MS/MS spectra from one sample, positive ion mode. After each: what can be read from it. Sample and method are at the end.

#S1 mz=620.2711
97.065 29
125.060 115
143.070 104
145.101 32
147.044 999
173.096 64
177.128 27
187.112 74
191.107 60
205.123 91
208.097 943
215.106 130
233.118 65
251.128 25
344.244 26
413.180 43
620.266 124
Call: Ion formula probably C31H42NO12+. RT 5.2 min.
Fragment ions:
620.266 precursor
413.180 C20H29O9+
233.118 C14H17O3+
215.106 C14H15O2+
208.097 C11H14NO3+
205.123 C13H17O2+
191.107 C12H15O2+
187.112 C13H15O+
173.096 C12H13O+
147.044 C9H7O2+
143.070 C7H11O3+
125.060 C7H9O2+

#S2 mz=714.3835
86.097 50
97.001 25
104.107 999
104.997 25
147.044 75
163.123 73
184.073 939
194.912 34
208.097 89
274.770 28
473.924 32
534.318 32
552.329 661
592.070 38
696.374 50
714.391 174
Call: Losses from the precursor: C6H10O5 to 552.329. Small ions: 163.123 C10H15N2+, 104.107 C5H14NO+. Formula candidates: C38H53N5NaO7+ (score 0.09, explains 86%). RT 5.3 min.

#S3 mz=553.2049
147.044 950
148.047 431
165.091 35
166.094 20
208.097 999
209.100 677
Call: Unassigned. RT 5.3 min.

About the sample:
Organism: Pachystachys lutea
Acquired on: Orbitrap Fusion
Run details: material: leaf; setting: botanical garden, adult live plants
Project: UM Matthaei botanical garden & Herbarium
Keywords: Plant peptides
